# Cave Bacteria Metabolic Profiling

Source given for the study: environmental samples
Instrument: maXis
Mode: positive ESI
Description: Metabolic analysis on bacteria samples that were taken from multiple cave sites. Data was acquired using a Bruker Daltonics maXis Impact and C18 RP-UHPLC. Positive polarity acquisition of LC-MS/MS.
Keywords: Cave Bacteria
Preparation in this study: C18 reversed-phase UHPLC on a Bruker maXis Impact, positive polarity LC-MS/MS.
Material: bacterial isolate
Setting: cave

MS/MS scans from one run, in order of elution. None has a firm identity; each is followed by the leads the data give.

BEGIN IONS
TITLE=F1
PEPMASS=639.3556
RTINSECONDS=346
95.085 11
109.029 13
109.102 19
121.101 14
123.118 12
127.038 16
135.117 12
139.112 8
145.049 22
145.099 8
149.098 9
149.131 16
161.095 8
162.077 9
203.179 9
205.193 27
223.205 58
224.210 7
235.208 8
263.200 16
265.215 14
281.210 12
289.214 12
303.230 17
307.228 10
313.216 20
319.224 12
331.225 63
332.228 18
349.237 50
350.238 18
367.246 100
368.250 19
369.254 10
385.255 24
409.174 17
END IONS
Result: Fragments with one fitting formula: 123.118 C9H15+, 109.102 C8H13+. No confident formula. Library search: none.

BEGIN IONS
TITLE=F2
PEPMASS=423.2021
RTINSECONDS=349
167.060 10 C11H7N2+
168.063 1
185.071 16 C11H9N2O+
186.074 2
195.055 7 C12H7N2O+
196.059 2
212.080 1
213.066 15 C12H9N2O2+
214.070 2
224.081 2
262.133 2
280.144 100 C17H18N3O+
281.147 16
282.150 1
308.138 5 C18H18N3O2+
309.139 1
END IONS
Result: [M+H]+ of C23H26N4O4; a weak lead is CC(C)CC(NC(=O)c1cc2c(cn1)[nH]c1ccccc12)C(=O)N1CCCC1C(=O)O or something close to it. Likely class: Carboxylic acids and derivatives.
Ranked candidates for C23H26N4O4 [M+H]+: 67% CC(C)CC(NC(=O)c1cc2c(cn1)[nH]c1ccccc12)C(=O)N1CCCC1C(=O)O | 6% CCC(C)C(NC(=O)c1cc2c(cn1)[nH]c1ccccc12)C(=O)N1CCCC1C(=O)O | 27% other

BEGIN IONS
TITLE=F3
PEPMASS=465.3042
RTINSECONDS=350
77.043 6
81.035 23 C5H5O+
85.029 31 C4H5O2+
85.103 15 C6H13+
95.086 29 C7H11+
97.029 31 C5H5O2+
97.048 6
97.101 27 C7H13+
98.107 6
99.044 19 C5H7O2+
109.028 58 C6H5O2+
109.101 26 C8H13+
111.117 21 C8H15+
112.120 5
123.117 27 C9H15+
127.039 52 C6H7O3+
128.043 8
135.116 5 C10H15+
137.132 19 C10H17+
145.049 54 C6H9O4+
146.051 6
151.147 12 C11H19+
188.074 7
193.194 11 C14H25+
211.206 31 C14H27O+
229.214 21 C14H29O2+
229.284 6
230.219 6
247.226 8 C14H31O3+
285.237 9
355.247 100 C20H35O5+
356.249 42
357.254 8
373.256 26 C20H37O6+ (loss of C3H8O3)
374.262 7
375.274 7 C20H39O6+ (loss of C3H6O3)
END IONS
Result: Best ion formula, uncertain: C23H45O9+.

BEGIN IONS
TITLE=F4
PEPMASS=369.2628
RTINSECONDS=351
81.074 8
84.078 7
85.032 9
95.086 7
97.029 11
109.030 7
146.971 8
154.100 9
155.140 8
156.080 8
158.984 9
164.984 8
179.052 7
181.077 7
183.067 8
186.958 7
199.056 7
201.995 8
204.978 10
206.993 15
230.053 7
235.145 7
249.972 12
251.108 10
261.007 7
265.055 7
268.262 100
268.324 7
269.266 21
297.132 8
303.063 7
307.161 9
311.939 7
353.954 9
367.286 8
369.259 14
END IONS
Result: Best ion formula, uncertain: C21H37O5+. This ion alone may not settle the call. Some main peaks are unassigned, so the spectrum may be mixed.

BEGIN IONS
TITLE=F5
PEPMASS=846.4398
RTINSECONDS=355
86.097 5 C5H12N+
107.085 4 C8H11+
116.074 5
119.085 94 C9H11+
120.088 19
129.055 5 C6H9O3+
135.081 47 C9H11O+
136.081 6
147.064 14 C6H11O4+
151.075 4
156.144 5
166.084 4
168.065 4 C8H10NO3+
170.112 4
183.156 4
186.074 4
187.140 5
197.137 6
204.087 20 C8H14NO5+
205.083 5
215.130 4
217.136 4
233.077 4
281.138 27 C15H21O5+
282.138 5
367.149 6 C29H19+
373.204 4
415.209 53
416.211 17
417.210 6
432.238 6 C24H34NO6+
437.192 100
438.196 10
541.588 4
663.356 4 C39H51O9+
691.232 4
END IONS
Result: Best ion formula, uncertain: C48H64NO12+. This ion alone may not settle the call.

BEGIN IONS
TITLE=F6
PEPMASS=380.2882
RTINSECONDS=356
47.017 6
81.044 8 C4H5N2+
81.073 9
83.060 10 C4H7N2+
84.081 8 C5H10N+
93.045 14 C5H5N2+
95.059 11 C5H7N2+
97.967 6
99.038 6
110.071 100 C5H8N3+
111.075 11
130.081 6
133.980 7
151.941 9
156.076 57 C6H10N3O2+
157.079 17
159.119 6
181.121 6 C11H17O2+
199.154 7
228.968 7
238.114 6
241.198 7 C18H25+
262.112 6
267.172 9 C14H23N2O3+
278.124 6
283.213 8
287.945 7
296.221 7 C17H30NO3+ (loss of C4H8N2)
318.070 8
327.998 8
330.938 7
331.944 6
362.271 6
364.150 7
369.212 6
380.285 12
END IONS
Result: C21H38N3O3+; most likely C21H37N3O3 as [M+H]+. No structure assigned. Likely class: Carboxylic acids and derivatives.
Ranked candidates for C21H37N3O3 [M+H]+: 14% His-C15:0, CCCCCCCCCCCCCCC(=O)NC(Cc1ncc[nH]1)C(=O)O | 86% other

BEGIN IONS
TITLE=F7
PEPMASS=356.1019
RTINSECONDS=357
87.031 2
105.074 2
131.003 2
154.066 3
155.059 9 C10H7N2+
169.040 2
172.963 2
180.157 2
183.055 5 C11H7N2O+
191.023 2
211.050 11 C12H7N2O2+
229.065 2
249.115 2
250.995 2
253.131 2
255.092 8 C18H11N2+
256.093 3
267.062 2
281.053 2
281.097 8
282.101 45 C19H12N3+ (loss of C2H2O3)
283.101 11
284.081 7 C18H10N3O+ (loss of C3H4O2)
292.086 4
309.099 2
310.097 100 C20H12N3O+ (loss of CH2O2)
310.191 2
311.099 24
312.104 3
323.160 2
328.107 15 C20H14N3O2+ (loss of CO)
329.107 4
329.156 2
338.085 5
346.107 2
356.101 6 C21H14N3O3+ (precursor)
END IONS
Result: [M+H]+ of C21H13N3O3; a weak lead is Pityriacitrin B, O=C(O)c1cc2c([nH]c3ccccc32)c(C(=O)c2c[nH]c3ccccc23)n1 or something close to it.
Ranked candidates for C21H13N3O3 [M+H]+: 43% Pityriacitrin B, O=C(O)c1cc2c([nH]c3ccccc32)c(C(=O)c2c[nH]c3ccccc23)n1 | 10% O=C(O)c1cc2c([nH]c3ccccc32)c(=O)c(-c2c[nH]c3ccccc23)n1 | 47% other

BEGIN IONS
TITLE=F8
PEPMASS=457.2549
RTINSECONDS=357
85.102 5 C6H13+
86.104 2
95.086 7 C7H11+
97.102 2
98.983 15 H4O4P+
109.106 6
119.086 2
120.080 2
123.117 4
125.130 2
131.110 3
140.988 2
155.011 16
156.015 3
165.058 2
173.022 4
173.060 2
189.162 3
202.102 2
205.180 3
211.146 3
217.157 2
229.212 4
231.082 2
247.054 3
247.231 2
253.160 3
260.031 3
267.114 2
285.241 100 C17H33O3+
286.245 12
287.249 4
398.085 3
421.228 4
423.273 3
455.199 3
END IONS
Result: Tentatively the lipid LPG 14:0 (C20H41O9P, [M+H]+).

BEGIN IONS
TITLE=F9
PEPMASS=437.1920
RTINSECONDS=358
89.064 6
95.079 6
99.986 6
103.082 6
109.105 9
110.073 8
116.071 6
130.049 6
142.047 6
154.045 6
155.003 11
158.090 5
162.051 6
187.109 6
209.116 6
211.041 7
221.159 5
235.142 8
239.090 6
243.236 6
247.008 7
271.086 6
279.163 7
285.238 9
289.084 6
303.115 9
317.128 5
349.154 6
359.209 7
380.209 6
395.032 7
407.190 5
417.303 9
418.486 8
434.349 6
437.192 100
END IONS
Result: Ion formula C24H30NaO6+; adduct and structure open. This ion alone may not settle the call.

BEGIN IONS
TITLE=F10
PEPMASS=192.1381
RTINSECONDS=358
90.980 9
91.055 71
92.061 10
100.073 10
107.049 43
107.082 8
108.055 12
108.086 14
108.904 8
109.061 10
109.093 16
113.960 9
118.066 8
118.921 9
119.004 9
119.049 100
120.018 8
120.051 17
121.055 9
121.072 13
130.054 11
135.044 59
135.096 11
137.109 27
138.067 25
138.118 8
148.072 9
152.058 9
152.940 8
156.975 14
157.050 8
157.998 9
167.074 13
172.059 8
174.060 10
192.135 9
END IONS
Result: Ion formula C12H18NO+; adduct and structure open. Some main peaks are unassigned, so the spectrum may be mixed.

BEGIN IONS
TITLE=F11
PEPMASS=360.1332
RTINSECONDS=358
61.998 1
100.077 1
120.079 1
126.055 1
131.001 1
131.050 2
132.068 1
140.049 4
141.869 1
142.055 1
143.891 1
145.067 1
157.086 1
167.060 75 C11H7N2+ from *c1nccc2c1[nH]c1ccccc12
168.064 10
169.073 5
185.071 100 C11H9N2O+
186.076 13
187.075 2
192.959 1
194.072 1
195.055 17 C12H7N2O+ from *C(=O)c1nccc2c1[nH]c1ccccc12
203.087 1
203.106 1
213.066 34 C12H9N2O2+
214.069 6
223.074 7 C15H11O2+
296.116 12 C20H14N3+ (loss of CH2O2 + H2O)
297.115 2
298.133 3
314.127 65 C20H16N3O+ (loss of CH2O2)
315.132 10
316.133 2
355.186 1
358.257 1
360.133 7 C21H18N3O3+ (precursor)
END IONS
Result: Likely O=C(NC(Cc1ccccc1)C(=O)O)c1nccc2c1[nH]c1ccccc12 (C21H17N3O3, [M+H]+). Likely class: Carboxylic acids and derivatives.
Ranked candidates for C21H17N3O3 [M+H]+: 73% O=C(NC(Cc1ccccc1)C(=O)O)c1nccc2c1[nH]c1ccccc12 | 6% O=C(NC(Cc1ccccc1)C(=O)O)c1cc2c(cn1)[nH]c1ccccc12 | 21% other

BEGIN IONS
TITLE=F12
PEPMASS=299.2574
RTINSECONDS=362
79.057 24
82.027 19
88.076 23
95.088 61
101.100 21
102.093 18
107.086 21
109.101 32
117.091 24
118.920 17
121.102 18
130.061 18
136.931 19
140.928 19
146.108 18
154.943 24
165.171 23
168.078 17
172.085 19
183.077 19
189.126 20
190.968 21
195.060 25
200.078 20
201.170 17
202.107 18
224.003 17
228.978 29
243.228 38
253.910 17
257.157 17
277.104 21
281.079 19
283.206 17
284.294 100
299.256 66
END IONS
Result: Best ion formula, uncertain: C18H35O3+. This scan alone may not settle the call. Some main peaks are unassigned, so the spectrum may be mixed.

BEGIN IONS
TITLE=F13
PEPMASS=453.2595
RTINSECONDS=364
75.015 3
81.070 4 C6H9+
83.086 4
85.102 8 C6H13+
95.086 13 C7H11+
96.090 2
97.105 3
98.983 26 H4O4P+
109.100 11 C8H13+
111.116 2
123.114 8
125.059 2
127.108 2
136.121 2
137.131 5 C10H17+
143.095 3
145.095 2
151.142 3
155.010 75 C3H8O5P+
157.014 2
165.165 2
187.174 2
195.152 3
207.208 3
219.218 2
229.046 4
237.140 2
243.229 5
280.262 3
298.101 2
299.257 100 C18H35O3+
300.258 14
301.260 6
311.254 8
312.259 2
435.249 4
END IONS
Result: Best ion formula, uncertain: C21H42O8P+. Likely class: Glycerophospholipids.

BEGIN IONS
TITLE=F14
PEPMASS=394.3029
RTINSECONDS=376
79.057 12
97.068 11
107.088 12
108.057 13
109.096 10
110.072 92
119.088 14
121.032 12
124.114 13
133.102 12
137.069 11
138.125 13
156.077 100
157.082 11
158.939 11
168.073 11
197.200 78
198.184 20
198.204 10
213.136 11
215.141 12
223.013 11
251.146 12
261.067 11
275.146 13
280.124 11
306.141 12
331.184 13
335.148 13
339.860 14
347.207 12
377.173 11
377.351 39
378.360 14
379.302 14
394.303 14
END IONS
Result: Best ion formula, uncertain: C22H40N3O3+. This scan alone may not settle the call.

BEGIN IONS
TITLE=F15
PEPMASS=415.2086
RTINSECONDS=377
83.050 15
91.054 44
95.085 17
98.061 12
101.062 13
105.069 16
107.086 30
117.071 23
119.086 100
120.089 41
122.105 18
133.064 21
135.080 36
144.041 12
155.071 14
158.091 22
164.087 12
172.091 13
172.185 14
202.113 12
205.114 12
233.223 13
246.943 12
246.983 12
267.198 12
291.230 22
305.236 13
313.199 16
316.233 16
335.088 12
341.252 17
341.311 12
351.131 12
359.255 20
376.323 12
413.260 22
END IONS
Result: Best ion formula, uncertain: C24H31O6+. Some main peaks are unassigned, so the spectrum may be mixed.

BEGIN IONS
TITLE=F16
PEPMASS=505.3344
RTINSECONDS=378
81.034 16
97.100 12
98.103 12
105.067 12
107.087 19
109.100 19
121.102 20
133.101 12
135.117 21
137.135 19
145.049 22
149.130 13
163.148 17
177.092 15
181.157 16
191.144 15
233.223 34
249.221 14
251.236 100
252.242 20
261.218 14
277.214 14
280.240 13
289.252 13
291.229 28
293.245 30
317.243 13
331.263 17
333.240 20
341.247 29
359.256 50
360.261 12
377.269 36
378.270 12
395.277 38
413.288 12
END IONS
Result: Fragments with one fitting formula: 121.102 C9H13+, 107.087 C8H11+, 97.100 C7H13+. Ranked ion formulas (unconfirmed): C33H45O4+ 0.18. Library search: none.
